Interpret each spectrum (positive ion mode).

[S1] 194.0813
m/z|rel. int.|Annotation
194.083|41|C10H12NO3+ precursor
166.087|8|C9H12NO2+
148.077|48|
135.045|100|C8H7O2+
133.053|12|C8H7NO+•
120.081|56|C8H10N+
107.050|31|C7H7O+
106.065|6|C7H8N+
94.066|6|C6H8N+
91.055|6|C7H7+
85.029|9|C4H5O2+
82.065|10|C5H8N+
80.039|5|
71.995|5|
69.030|4|
58.065|57|C3H8N+
-> Tentatively Phenylacetylglycine, O=C(O)CNC(=O)Cc1ccccc1 (C10H11NO3, [M+H]+). tR 213 s.
Chance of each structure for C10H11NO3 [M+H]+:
Phenylacetylglycine, O=C(O)CNC(=O)Cc1ccccc1 60%
N-Formyl-phenylalanine, O=CNC(Cc1ccccc1)C(=O)O 8%
not listed 32%

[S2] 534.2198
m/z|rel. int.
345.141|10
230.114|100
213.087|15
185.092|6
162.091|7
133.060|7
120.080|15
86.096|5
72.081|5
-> By mass alone: 120.080 C8H10N+. No confident formula. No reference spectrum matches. tR 223 s.

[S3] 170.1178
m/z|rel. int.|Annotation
128.972|18|
107.086|20|C8H11+
105.956|32|
97.102|21|C7H13+
93.058|20|C6H7N+•
92.050|15|C6H6N+
87.945|16|
83.086|17|C6H11+
79.055|39|C6H7+
70.958|31|
70.942|15|
69.934|21|
69.070|15|C5H9+
67.054|14|C5H7+
57.070|18|C4H9+
55.935|20|
55.054|100|C4H7+
55.018|16|C3H3O+
-> Likely formula C9H15NO2 ([M+H]+, ion C9H16NO2+). tR 225 s.

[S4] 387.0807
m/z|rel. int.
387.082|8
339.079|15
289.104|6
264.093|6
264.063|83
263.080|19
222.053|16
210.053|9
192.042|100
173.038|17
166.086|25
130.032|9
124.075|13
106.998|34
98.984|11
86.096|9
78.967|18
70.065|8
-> By mass alone: 166.086 C9H12NO2+, 124.075 C7H10NO+, 86.096 C5H12N+, 70.065 C4H8N+. Candidate ion formulas, none certain: C16H16N2NaO8+ (score 0.22, explains 85%). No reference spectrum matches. tR 229 s.

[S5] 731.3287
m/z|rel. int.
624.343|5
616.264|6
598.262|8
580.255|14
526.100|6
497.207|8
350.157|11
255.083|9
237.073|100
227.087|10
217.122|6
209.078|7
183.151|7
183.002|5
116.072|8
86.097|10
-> By mass alone: 86.097 C5H12N+. Candidate ion formulas, none certain: C40H51N4O5S2+ (score 0.10, explains 85%). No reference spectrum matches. tR 230 s.

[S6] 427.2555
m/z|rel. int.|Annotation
285.094|5|
272.161|16|C12H22N3O4+
215.139|100|C10H19N2O3+
213.124|18|C10H17N2O3+
195.113|39|C10H15N2O2+
185.129|17|C9H17N2O2+
167.118|19|C9H15N2O+
157.134|5|C8H17N2O+
155.082|14|C7H11N2O2+
139.123|50|C8H15N2+
128.107|48|C7H14NO+
127.086|29|C6H11N2O+
101.060|6|C5H9O2+
86.096|19|C5H12N+
84.081|5|C5H10N+
83.060|13|C4H7N2+
72.080|5|C4H10N+
70.065|83|C4H8N+
-> Likely formula C20H34N4O6 ([M+H]+, ion C20H35N4O6+). Class: Polypeptides. tR 230 s.
Chance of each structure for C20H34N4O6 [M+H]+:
CC(=O)NC(CC(C)C)C(=O)NCC(=O)N1CCCC1C(=O)NC(C(=O)O)C(C)C (in silico) 12%
not listed 88%

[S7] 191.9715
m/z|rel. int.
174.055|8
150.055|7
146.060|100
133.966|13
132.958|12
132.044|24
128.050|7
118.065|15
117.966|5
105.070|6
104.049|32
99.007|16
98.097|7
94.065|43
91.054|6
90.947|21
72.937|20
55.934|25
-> No confident formula. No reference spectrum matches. tR 231 s.

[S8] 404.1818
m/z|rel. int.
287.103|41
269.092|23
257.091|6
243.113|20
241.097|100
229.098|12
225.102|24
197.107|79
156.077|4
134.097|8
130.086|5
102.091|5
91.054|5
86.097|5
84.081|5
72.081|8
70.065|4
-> Candidate ion formulas, none certain: C20H26N3O6+ (score 0.79, explains 96%). If right, neutral C20H25N3O6, [M+H]+. If C20H26N3O6+: peaks explained: 287.103 C15H15N2O4+, 269.092 C15H13N2O3+, 257.091 C14H13N2O3+, 243.113 C14H15N2O2+, 241.097 C14H13N2O2+, 229.098 C13H13N2O2+, 225.102 C14H13N2O+, 197.107 C13H13N2+, 156.077 C6H10N3O2+, 134.097 C9H12N+, 130.086 C6H12NO2+, 102.091 C5H12NO+, 91.054 C7H7+, 86.097 C5H12N+, 84.081 C5H10N+, 72.081 C4H10N+, 70.065 C4H8N+. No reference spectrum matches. tR 232 s.

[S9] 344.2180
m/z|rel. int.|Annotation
231.134|11|C10H19N2O4+
213.123|12|C10H17N2O3+
176.070|6|C10H10NO2+
142.123|42|C8H16NO+
126.091|100|C7H12NO+
114.128|6|C7H16N+
93.099|5|
86.096|14|C5H12N+
84.081|74|C5H10N+
84.044|6|C4H6NO+
72.080|8|C4H10N+
70.065|11|C4H8N+
-> Ion formula probably C16H30N3O5+. This ion alone may not settle the call. tR 233 s.

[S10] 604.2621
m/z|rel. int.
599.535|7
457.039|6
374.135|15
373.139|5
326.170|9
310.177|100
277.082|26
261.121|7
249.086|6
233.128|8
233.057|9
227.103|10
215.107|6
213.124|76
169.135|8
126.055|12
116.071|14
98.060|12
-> By mass alone: 126.055 C6H8NO2+, 116.071 C5H10NO2+, 98.060 C5H8NO+. No confident formula. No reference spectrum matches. tR 234 s.

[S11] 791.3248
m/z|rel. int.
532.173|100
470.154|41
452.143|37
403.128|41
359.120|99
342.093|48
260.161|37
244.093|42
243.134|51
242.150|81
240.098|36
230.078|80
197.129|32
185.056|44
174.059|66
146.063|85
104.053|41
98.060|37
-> By mass alone: 98.060 C5H8NO+. No confident formula. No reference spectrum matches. tR 234 s.

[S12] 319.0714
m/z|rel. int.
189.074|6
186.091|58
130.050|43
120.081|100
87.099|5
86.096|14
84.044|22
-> By mass alone: 130.050 C5H8NO3+, 86.096 C5H12N+, 84.044 C4H6NO+. No confident formula. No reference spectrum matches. tR 235 s.

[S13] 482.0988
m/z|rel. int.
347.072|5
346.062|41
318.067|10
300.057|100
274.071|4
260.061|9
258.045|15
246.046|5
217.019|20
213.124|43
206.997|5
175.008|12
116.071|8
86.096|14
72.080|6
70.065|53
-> By mass alone: 116.071 C5H10NO2+, 86.096 C5H12N+, 72.080 C4H10N+, 70.065 C4H8N+. No confident formula. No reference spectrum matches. tR 235 s.

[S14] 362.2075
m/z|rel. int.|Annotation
280.166|5|C14H22N3O3+
201.101|6|C12H13N2O+
167.118|100|C9H15N2O+
159.092|7|C10H11N2+
114.055|11|C5H8NO2+
98.096|4|C6H12N+
83.049|22|C5H7O+
70.065|10|C4H8N+
-> Ion formula probably C19H28N3O4+. tR 238 s.

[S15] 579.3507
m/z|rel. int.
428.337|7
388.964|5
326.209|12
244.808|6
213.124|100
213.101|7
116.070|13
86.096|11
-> By mass alone: 116.070 C5H10NO2+, 86.096 C5H12N+. No confident formula. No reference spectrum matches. tR 238 s.

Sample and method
Species: Amycolatopsis japonicum
Mass spectrometer: Orbitrap ID-X
Preparation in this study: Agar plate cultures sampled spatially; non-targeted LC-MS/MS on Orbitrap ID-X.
Sample metadata: setting: agar plate
Data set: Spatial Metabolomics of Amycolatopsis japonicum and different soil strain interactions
